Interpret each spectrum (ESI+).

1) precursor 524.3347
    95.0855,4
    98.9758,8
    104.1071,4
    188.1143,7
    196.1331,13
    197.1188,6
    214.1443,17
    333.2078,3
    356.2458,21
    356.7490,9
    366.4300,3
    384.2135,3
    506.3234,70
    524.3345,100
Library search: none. No confident formula. Fragments with one fitting formula: 104.1071 C5H14NO+, 95.0855 C7H11+. Retention 5.8 min.

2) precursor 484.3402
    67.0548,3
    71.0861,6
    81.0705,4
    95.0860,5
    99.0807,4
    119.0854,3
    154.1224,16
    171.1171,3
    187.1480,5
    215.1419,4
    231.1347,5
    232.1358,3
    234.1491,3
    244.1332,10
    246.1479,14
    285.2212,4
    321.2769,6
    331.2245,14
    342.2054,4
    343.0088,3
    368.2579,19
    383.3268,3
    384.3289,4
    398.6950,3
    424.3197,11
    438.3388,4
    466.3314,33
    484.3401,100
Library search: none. No confident formula. Precursor loses H2O to 466.3314, C2H4O2 to 424.3197. Fragments with one fitting formula: 171.1171 C13H15+, 119.0854 C9H11+, 99.0807 C6H11O+, 95.0860 C7H11+, 81.0705 C6H9+, 71.0861 C5H11+, 67.0548 C5H7+. Retention 5.9 min.

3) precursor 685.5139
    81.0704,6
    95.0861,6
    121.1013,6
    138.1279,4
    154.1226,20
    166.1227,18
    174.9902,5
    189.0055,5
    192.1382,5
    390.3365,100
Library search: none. Formula candidates: C41H69N2O6+, score 0.35. Fragments with one fitting formula: 166.1227 C10H16NO+, 154.1226 C9H16NO+, 121.1013 C9H13+, 95.0861 C7H11+, 81.0704 C6H9+. Retention 5.9 min.

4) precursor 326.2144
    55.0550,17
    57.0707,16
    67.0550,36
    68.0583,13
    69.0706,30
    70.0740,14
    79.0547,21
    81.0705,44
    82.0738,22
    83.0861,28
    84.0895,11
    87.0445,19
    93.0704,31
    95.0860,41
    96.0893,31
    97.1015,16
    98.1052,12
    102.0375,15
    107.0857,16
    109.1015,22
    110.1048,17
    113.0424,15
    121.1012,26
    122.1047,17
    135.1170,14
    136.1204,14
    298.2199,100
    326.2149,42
C18H32NO2S+; most likely C18H31NO2S as [M+H]+. No structure assigned. (p = 0.76). Retention 5.9 min.
Fragment ions: 326.2149: C18H32NO2S+ precursor; 298.2199: C17H32NOS+ (CO lost); 135.1170: C10H15+; 121.1012: C9H13+; 113.0424: C6H9S+; 109.1015: C8H13+; 107.0857: C8H11+; 102.0375: C4H8NS+; 97.1015: C7H13+; 95.0860: C7H11+; 93.0704: C7H9+; 87.0445: C4H7O2+; 83.0861: C6H11+; 81.0705: C6H9+; 79.0547: C6H7+; 69.0706: C5H9+; 67.0550: C5H7+; 57.0707: C4H9+; 55.0550: C4H7+

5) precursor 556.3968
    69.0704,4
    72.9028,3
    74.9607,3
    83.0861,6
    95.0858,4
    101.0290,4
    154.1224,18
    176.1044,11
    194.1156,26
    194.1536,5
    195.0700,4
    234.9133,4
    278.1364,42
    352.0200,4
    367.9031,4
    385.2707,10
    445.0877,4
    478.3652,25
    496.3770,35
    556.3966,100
C32H55NNaO5+; most likely C32H55NO5 as [M+Na]+. No structure assigned. (p = 0.90). Retention 6.0 min.
Fragment ions: 556.3966: C32H55NNaO5+ precursor; 496.3770: C30H51NNaO3+ (C2H4O2 lost); 478.3652: C30H49NNaO2+ (C2H6O3 lost); 385.2707: C23H38NaO3+; 278.1364: C13H21NNaO4+; 194.1536: C12H20NO+; 194.1156: C9H17NNaO2+; 176.1044: C9H15NNaO+; 154.1224: C9H16NO+; 95.0858: C7H11+; 83.0861: C6H11+; 69.0704: C5H9+

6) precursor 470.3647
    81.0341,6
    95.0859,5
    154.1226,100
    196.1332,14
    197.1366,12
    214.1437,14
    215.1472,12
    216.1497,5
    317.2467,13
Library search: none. Formula candidates: C27H52NO3S+, score 0.61. If right, neutral C27H51NO3S, [M+H]+. Under C27H52NO3S+: fragment formulas: 215.1472 C12H23OS+, 214.1437 C11H20NO3+, 197.1366 C12H21S+, 196.1332 C11H18NO2+, 154.1226 C9H16NO+, 95.0859 C7H11+, 81.0341 C5H5O+. Retention 6.0 min.

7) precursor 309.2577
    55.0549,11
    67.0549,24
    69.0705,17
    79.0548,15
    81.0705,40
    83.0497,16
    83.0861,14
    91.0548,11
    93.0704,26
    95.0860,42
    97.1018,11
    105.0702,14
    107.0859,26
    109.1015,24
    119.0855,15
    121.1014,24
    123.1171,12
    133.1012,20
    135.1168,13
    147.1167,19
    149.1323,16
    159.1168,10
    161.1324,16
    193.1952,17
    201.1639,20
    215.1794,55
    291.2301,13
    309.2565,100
Ion formula probably C23H33+. This scan alone may not settle the call. (p = 0.68). Retention 6.0 min.
Fragment ions: 309.2565: C23H33+ precursor; 215.1794: C16H23+ (C7H10 lost); 201.1639: C15H21+; 193.1952: C14H25+; 161.1324: C12H17+; 159.1168: C12H15+; 149.1323: C11H17+; 147.1167: C11H15+; 135.1168: C10H15+; 133.1012: C10H13+; 123.1171: C9H15+; 121.1014: C9H13+; 119.0855: C9H11+; 109.1015: C8H13+; 107.0859: C8H11+; 105.0702: C8H9+; 97.1018: C7H13+; 95.0860: C7H11+; 93.0704: C7H9+; 91.0548: C7H7+; 83.0861: C6H11+; 81.0705: C6H9+; 79.0548: C6H7+; 69.0705: C5H9+; 67.0549: C5H7+; 55.0549: C4H7+

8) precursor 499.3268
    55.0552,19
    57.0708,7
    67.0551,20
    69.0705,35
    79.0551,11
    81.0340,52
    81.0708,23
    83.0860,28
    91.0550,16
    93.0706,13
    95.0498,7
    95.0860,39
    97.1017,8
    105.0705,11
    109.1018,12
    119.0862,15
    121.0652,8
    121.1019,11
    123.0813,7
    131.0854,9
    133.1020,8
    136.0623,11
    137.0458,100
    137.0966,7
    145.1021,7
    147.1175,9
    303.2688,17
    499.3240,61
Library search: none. No confident formula. Fragments with one fitting formula: 147.1175 C11H15+, 137.0966 C9H13O+, 137.0458 C5H5N4O+, 136.0623 C5H6N5+, 131.0854 C10H11+, 121.1019 C9H13+, 121.0652 C8H9O+, 119.0862 C9H11+, 109.1018 C8H13+, 105.0705 C8H9+, 97.1017 C7H13+, 95.0860 C7H11+, 95.0498 C6H7O+, 93.0706 C7H9+, 83.0860 C6H11+, 81.0340 C5H5O+, 69.0705 C5H9+. Retention 6.0 min.

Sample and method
Source: Homo sapiens
Acquired on: Q Exactive
Extract: methanol-water (1:1)
Method: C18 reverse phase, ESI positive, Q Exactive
Clinical group: rheumatoid arthritis
Material: feces
Time: visit T3
Treatment: anti-inflammatory diet
Study: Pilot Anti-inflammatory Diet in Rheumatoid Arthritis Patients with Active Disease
